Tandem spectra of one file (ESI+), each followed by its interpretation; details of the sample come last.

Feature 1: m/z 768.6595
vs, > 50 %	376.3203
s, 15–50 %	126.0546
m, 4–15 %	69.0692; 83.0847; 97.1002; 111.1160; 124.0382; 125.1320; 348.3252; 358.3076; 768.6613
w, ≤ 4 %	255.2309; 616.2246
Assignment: Ion formula probably C48H86N3O4+. Observed at 22.3 min.
Peak formulas, by exact mass: 69.0692 C5H9+; 83.0847 C6H11+; 97.1002 C7H13+; 111.1160 C8H15+; 124.0382 C6H6NO2+; 125.1320 C9H17+; 126.0546 C6H8NO2+; 348.3252 C23H42NO+; 376.3203 C24H42NO2+; 768.6613 C48H86N3O4+ precursor

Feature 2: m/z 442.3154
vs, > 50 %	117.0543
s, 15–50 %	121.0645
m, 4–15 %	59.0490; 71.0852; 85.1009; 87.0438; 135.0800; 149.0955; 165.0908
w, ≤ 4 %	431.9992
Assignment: Tentatively CCCCCCCCCc1ccc(OCCOCCOCCOCC(=O)OC)cc1 or a related isomer (C24H40O6, [M+NH4]+). Observed at 20.5 min.
Chance of each structure for C24H40O6 [M+NH4]+: CCCCCCCCCc1ccc(OCCOCCOCCOCC(=O)OC)cc1, p=43%; CCCCCCC(C)(C)c1ccc(OCCOCCOCCOCC(=O)OC)cc1 (in silico), p=4%; none of these, p=53%
Peak formulas, by exact mass: 59.0490 C3H7O+; 71.0852 C5H11+; 85.1009 C6H13+; 87.0438 C4H7O2+; 117.0543 C5H9O3+; 121.0645 C8H9O+; 135.0800 C9H11O+; 149.0955 C10H13O+; 165.0908 C10H13O2+

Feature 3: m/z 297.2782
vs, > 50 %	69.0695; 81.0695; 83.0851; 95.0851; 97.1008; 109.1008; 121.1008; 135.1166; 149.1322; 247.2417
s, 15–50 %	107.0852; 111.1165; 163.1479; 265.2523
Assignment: Ion C19H37O2+, likely [M+H]+ of C19H36O2; structure open. Likely class: Fatty Acyls. Observed at 20.9 min.
Peak formulas, by exact mass: 69.0695 C5H9+; 81.0695 C6H9+; 83.0851 C6H11+; 95.0851 C7H11+; 97.1008 C7H13+; 107.0852 C8H11+; 109.1008 C8H13+; 111.1165 C8H15+; 121.1008 C9H13+; 135.1166 C10H15+; 149.1322 C11H17+; 163.1479 C12H19+; 247.2417 C18H31+; 265.2523 C18H33O+

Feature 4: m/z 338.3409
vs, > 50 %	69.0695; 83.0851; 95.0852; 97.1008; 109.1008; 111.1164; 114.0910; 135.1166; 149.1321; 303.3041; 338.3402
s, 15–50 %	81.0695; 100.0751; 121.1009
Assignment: Ion C22H44NO+, likely [M+H]+ of C22H43NO; structure open. Likely class: Fatty Acyls. Observed at 21.3 min.
Peak formulas, by exact mass: 69.0695 C5H9+; 81.0695 C6H9+; 83.0851 C6H11+; 95.0852 C7H11+; 97.1008 C7H13+; 100.0751 C5H10NO+; 109.1008 C8H13+; 111.1164 C8H15+; 114.0910 C6H12NO+; 121.1009 C9H13+; 135.1166 C10H15+; 149.1321 C11H17+; 303.3041 C22H39+; 338.3402 C22H44NO+ precursor

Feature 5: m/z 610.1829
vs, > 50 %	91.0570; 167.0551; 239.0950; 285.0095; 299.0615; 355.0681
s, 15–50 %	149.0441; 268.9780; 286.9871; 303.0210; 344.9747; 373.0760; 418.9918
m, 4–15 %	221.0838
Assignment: Reads as siloxane background ion. Observed at 22.5 min.

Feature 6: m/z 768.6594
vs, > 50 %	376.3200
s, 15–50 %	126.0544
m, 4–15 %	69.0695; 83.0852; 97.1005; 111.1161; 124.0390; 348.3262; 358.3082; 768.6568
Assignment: Ion formula probably C48H86N3O4+. Observed at 22.5 min.
Peak formulas, by exact mass: 69.0695 C5H9+; 83.0852 C6H11+; 97.1005 C7H13+; 111.1161 C8H15+; 124.0390 C6H6NO2+; 126.0544 C6H8NO2+; 348.3262 C23H42NO+; 376.3200 C24H42NO2+; 768.6568 C48H86N3O4+ precursor

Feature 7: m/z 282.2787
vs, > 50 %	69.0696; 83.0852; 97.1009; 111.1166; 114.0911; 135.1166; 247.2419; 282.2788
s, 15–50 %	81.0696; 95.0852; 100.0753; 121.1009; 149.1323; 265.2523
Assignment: Tentatively the lipid FA 18:1 amide (C18H35NO, [M+H]+). Observed at 20.6 min.
Peak formulas, by exact mass: 69.0696 C5H9+; 81.0696 C6H9+; 83.0852 C6H11+; 95.0852 C7H11+; 97.1009 C7H13+; 100.0753 C5H10NO+; 111.1166 C8H15+; 114.0911 C6H12NO+; 121.1009 C9H13+; 135.1166 C10H15+; 149.1323 C11H17+; 247.2419 C18H31+; 265.2523 C18H33O+; 282.2788 C18H36NO+ precursor

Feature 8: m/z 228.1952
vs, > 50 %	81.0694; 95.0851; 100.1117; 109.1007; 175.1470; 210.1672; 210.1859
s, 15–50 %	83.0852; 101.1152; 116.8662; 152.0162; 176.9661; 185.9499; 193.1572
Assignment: Composition C13H26NO2+; not identified further. A better scan would help confirm this. Observed at 21.2 min.

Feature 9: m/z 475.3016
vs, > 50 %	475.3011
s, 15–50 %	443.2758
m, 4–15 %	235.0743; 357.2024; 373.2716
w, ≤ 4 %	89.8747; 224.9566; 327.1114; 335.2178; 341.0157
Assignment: Ion C26H44NaO6+, likely [M+Na]+ of C26H44O6; structure open. Observed at 21.5 min.
Peak formulas, by exact mass: 335.2178 C18H32NaO4+; 357.2024 C20H30NaO4+; 373.2716 C22H38NaO3+; 443.2758 C25H40NaO5+; 475.3011 C26H44NaO6+ precursor

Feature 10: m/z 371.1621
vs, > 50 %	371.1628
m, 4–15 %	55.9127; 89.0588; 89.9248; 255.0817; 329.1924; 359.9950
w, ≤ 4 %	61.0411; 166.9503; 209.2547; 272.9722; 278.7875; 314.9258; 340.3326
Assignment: Reads as siloxane background ion. A better scan would help confirm this. Observed at 22.3 min.

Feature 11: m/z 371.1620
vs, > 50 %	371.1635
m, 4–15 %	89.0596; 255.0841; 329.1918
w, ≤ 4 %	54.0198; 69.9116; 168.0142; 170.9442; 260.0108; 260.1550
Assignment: Reads as siloxane background ion. A better scan would help confirm this. Observed at 22.3 min.

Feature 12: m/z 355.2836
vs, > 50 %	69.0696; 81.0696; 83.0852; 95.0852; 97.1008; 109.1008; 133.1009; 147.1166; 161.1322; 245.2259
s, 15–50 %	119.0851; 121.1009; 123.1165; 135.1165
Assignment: Ion C21H39O4+, likely [M+H]+ of C21H38O4; structure open. Observed at 21.2 min.
Peak formulas, by exact mass: 69.0696 C5H9+; 81.0696 C6H9+; 83.0852 C6H11+; 95.0852 C7H11+; 97.1008 C7H13+; 109.1008 C8H13+; 119.0851 C9H11+; 121.1009 C9H13+; 123.1165 C9H15+; 133.1009 C10H13+; 135.1165 C10H15+; 147.1166 C11H15+; 161.1322 C12H17+; 245.2259 C18H29+

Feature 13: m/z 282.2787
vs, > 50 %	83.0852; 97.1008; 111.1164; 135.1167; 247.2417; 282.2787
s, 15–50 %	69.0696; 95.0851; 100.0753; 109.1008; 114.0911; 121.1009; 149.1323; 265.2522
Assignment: Tentatively the lipid FA 18:1 amide (C18H35NO, [M+H]+). Observed at 20.6 min.
Peak formulas, by exact mass: 69.0696 C5H9+; 83.0852 C6H11+; 95.0851 C7H11+; 97.1008 C7H13+; 100.0753 C5H10NO+; 109.1008 C8H13+; 111.1164 C8H15+; 114.0911 C6H12NO+; 121.1009 C9H13+; 135.1167 C10H15+; 149.1323 C11H17+; 247.2417 C18H31+; 265.2522 C18H33O+; 282.2787 C18H36NO+ precursor

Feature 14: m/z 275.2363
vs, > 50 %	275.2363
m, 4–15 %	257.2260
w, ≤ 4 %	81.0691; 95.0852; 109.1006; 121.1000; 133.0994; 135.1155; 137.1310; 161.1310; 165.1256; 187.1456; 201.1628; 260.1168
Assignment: Composition C19H31O+; not identified further. A better scan would help confirm this. Observed at 21.0 min.
Chance of each structure for C19H30O [M+H]+: Androstenol, CC12C=CCC1C1CCC3CC(O)CCC3(C)C1CC2, p=42%; CC1CCC2C(CCC3C2CCC2(C)C(=O)CCC32)C1, p=11%; CC12CCCC1C1CCC3CC(=O)CCC3(C)C1CC2, p=6%; (5alpha)-androstan-17-one, CC12CCC3C(CCC4CCCCC43C)C1CCC2=O, p=4%; none of these, p=37%
Peak formulas, by exact mass: 81.0691 C6H9+; 95.0852 C7H11+; 109.1006 C8H13+; 121.1000 C9H13+; 135.1155 C10H15+; 201.1628 C15H21+; 257.2260 C19H29+; 275.2363 C19H31O+ precursor

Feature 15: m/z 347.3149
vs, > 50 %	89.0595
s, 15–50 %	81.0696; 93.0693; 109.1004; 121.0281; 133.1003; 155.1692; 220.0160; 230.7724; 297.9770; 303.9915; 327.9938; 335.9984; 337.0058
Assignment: Composition C20H43O4+; not identified further. A better scan would help confirm this. Observed at 21.0 min.

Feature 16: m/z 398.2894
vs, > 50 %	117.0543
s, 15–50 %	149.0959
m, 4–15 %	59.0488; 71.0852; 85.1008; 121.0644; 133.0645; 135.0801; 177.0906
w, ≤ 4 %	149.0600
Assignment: Tentatively methyl 2-[2-[2-(4-nonylphenoxy)ethoxy]ethoxy]acetate, CCCCCCCCCc1ccc(OCCOCCOCC(=O)OC)cc1 or a related isomer (C22H36O5, [M+NH4]+). Observed at 20.6 min.
Peak formulas, by exact mass: 59.0488 C3H7O+; 71.0852 C5H11+; 85.1008 C6H13+; 117.0543 C5H9O3+; 121.0644 C8H9O+; 133.0645 C9H9O+; 135.0801 C9H11O+; 149.0959 C10H13O+; 177.0906 C11H13O2+

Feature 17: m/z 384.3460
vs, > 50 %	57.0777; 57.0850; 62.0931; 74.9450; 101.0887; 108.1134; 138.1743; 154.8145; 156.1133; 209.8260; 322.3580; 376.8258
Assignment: Composition C23H46NO3+; not identified further. A better scan would help confirm this. Observed at 21.3 min.

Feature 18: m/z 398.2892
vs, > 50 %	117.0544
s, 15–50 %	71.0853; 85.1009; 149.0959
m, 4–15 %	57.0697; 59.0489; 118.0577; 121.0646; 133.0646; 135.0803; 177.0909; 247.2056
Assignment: Tentatively methyl 2-[2-[2-(4-nonylphenoxy)ethoxy]ethoxy]acetate, CCCCCCCCCc1ccc(OCCOCCOCC(=O)OC)cc1 or a related isomer (C22H36O5, [M+NH4]+). Observed at 20.4 min.
Peak formulas, by exact mass: 57.0697 C4H9+; 59.0489 C3H7O+; 71.0853 C5H11+; 85.1009 C6H13+; 117.0544 C5H9O3+; 121.0646 C8H9O+; 133.0646 C9H9O+; 135.0803 C9H11O+; 149.0959 C10H13O+; 177.0909 C11H13O2+; 247.2056 C17H27O+

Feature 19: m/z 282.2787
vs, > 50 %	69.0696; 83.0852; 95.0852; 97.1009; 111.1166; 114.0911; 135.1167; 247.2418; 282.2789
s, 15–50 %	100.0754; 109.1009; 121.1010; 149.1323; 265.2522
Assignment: Tentatively the lipid FA 18:1 amide (C18H35NO, [M+H]+). Observed at 20.8 min.
Peak formulas, by exact mass: 69.0696 C5H9+; 83.0852 C6H11+; 95.0852 C7H11+; 97.1009 C7H13+; 100.0754 C5H10NO+; 109.1009 C8H13+; 111.1166 C8H15+; 114.0911 C6H12NO+; 121.1010 C9H13+; 135.1167 C10H15+; 149.1323 C11H17+; 247.2418 C18H31+; 265.2522 C18H33O+; 282.2789 C18H36NO+ precursor

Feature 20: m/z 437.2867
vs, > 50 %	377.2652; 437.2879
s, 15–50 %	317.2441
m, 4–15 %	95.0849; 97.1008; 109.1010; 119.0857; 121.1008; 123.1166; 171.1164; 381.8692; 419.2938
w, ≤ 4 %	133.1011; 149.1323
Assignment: Ion formula probably C23H42NaO6+. Observed at 20.8 min.
Peak formulas, by exact mass: 95.0849 C7H11+; 97.1008 C7H13+; 109.1010 C8H13+; 119.0857 C9H11+; 121.1008 C9H13+; 123.1166 C9H15+; 171.1164 C13H15+; 317.2441 C19H34NaO2+; 377.2652 C21H38NaO4+; 437.2879 C23H42NaO6+ precursor

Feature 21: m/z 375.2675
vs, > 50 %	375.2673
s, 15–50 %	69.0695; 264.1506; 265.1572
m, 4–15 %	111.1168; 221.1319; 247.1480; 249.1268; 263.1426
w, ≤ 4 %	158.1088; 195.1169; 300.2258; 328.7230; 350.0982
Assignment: Ion formula probably C27H35O+. Observed at 22.4 min.
Chance of each structure for C27H34O [M+H]+: CC(C)CC=CC(C)C1CC=C2C3=C(C=CC21C)C1(C)CCC(=O)C=C1C=C3 (in silico), p=15%; none of these, p=85%
Peak formulas, by exact mass: 69.0695 C5H9+; 111.1168 C8H15+; 195.1169 C15H15+; 221.1319 C17H17+; 247.1480 C19H19+; 249.1268 C18H17O+; 263.1426 C19H19O+; 264.1506 C19H20O+•; 265.1572 C19H21O+; 375.2673 C27H35O+ precursor

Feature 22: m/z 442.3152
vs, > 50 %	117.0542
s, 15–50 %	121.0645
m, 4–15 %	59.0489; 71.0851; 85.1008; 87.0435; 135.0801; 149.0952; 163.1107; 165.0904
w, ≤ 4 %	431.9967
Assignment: Tentatively CCCCCCCCCc1ccc(OCCOCCOCCOCC(=O)OC)cc1 or a related isomer (C24H40O6, [M+NH4]+). Observed at 20.6 min.
Chance of each structure for C24H40O6 [M+NH4]+: CCCCCCCCCc1ccc(OCCOCCOCCOCC(=O)OC)cc1, p=43%; CCCCCCC(C)(C)c1ccc(OCCOCCOCCOCC(=O)OC)cc1 (in silico), p=4%; none of these, p=53%
Peak formulas, by exact mass: 59.0489 C3H7O+; 71.0851 C5H11+; 85.1008 C6H13+; 87.0435 C4H7O2+; 117.0542 C5H9O3+; 121.0645 C8H9O+; 135.0801 C9H11O+; 149.0952 C10H13O+; 163.1107 C11H15O+; 165.0904 C10H13O2+

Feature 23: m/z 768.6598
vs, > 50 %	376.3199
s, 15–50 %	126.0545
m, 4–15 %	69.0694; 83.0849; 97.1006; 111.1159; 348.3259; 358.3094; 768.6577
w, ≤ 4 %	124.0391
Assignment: Ion formula probably C48H86N3O4+. Observed at 22.3 min.
Peak formulas, by exact mass: 69.0694 C5H9+; 83.0849 C6H11+; 97.1006 C7H13+; 111.1159 C8H15+; 126.0545 C6H8NO2+; 348.3259 C23H42NO+; 358.3094 C24H40NO+; 376.3199 C24H42NO2+; 768.6577 C48H86N3O4+ precursor

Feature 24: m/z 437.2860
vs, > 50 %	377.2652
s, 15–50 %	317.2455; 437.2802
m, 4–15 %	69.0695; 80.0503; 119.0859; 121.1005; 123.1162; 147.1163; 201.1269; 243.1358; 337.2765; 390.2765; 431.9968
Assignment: Ion formula probably C23H42NaO6+. A better scan would help confirm this. Observed at 20.8 min.
Peak formulas, by exact mass: 69.0695 C5H9+; 119.0859 C9H11+; 121.1005 C9H13+; 123.1162 C9H15+; 147.1163 C11H15+; 201.1269 C14H17O+; 377.2652 C21H38NaO4+

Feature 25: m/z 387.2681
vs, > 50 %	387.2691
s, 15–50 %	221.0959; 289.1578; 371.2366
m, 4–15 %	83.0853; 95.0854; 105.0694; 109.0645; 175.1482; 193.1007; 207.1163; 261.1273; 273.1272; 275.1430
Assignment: Tentative formulas, best first: C28H35O+ (score 0.85, explains 92%). If C28H35O+: fragments: 371.2366 C27H31O+, 289.1578 C21H21O+, 275.1430 C20H19O+, 273.1272 C20H17O+, 261.1273 C19H17O+, 221.0959 C16H13O+, 207.1163 C16H15+, 193.1007 C15H13+, 175.1482 C13H19+, 109.0645 C7H9O+, 105.0694 C8H9+, 95.0854 C7H11+, 83.0853 C6H11+. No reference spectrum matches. Observed at 22.0 min.

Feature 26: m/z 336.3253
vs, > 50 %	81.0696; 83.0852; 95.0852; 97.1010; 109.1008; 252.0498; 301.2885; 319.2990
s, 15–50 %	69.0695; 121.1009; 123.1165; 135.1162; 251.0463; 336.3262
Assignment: Ion C22H42NO+, likely [M+H]+ of C22H41NO; structure open. Observed at 21.6 min.
Peak formulas, by exact mass: 69.0695 C5H9+; 81.0696 C6H9+; 83.0852 C6H11+; 95.0852 C7H11+; 97.1010 C7H13+; 109.1008 C8H13+; 121.1009 C9H13+; 123.1165 C9H15+; 135.1162 C10H15+; 301.2885 C22H37+; 319.2990 C22H39O+; 336.3262 C22H42NO+ precursor

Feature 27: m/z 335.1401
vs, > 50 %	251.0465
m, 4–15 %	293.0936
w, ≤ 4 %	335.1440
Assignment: Ion formula probably C18H24O4P+. Observed at 22.4 min.
Chance of each structure for C18H23O4P [M+H]+: CC(C)c1ccc(OP(=O)(O)Oc2cccc(C(C)C)c2)cc1, p=20%; bis(4-propan-2-ylphenyl) hydrogen phosphate, CC(C)c1ccc(OP(=O)(O)Oc2ccc(C(C)C)cc2)cc1, p=3%; none of these, p=77%
Peak formulas, by exact mass: 251.0465 C12H12O4P+; 293.0936 C15H18O4P+

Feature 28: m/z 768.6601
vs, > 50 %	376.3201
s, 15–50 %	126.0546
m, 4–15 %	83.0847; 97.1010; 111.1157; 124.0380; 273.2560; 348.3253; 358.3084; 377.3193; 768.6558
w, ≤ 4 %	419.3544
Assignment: Ion formula probably C48H86N3O4+. Observed at 22.5 min.
Peak formulas, by exact mass: 83.0847 C6H11+; 97.1010 C7H13+; 111.1157 C8H15+; 124.0380 C6H6NO2+; 126.0546 C6H8NO2+; 348.3253 C23H42NO+; 376.3201 C24H42NO2+; 377.3193 C28H41+; 768.6558 C48H86N3O4+ precursor

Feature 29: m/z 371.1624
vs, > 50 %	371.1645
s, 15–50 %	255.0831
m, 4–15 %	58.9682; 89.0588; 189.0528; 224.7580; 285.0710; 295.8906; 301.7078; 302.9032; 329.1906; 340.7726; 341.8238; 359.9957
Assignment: Reads as siloxane background ion. A better scan would help confirm this. Observed at 22.2 min.

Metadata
Source given for the study: environmental samples
MS platform: Q Exactive
Preparation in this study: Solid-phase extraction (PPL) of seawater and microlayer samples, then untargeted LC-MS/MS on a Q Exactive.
Extract: solid-phase extraction (PPL)
Material: dissolved organic matter
Setting: seaspray mesocosm
Title: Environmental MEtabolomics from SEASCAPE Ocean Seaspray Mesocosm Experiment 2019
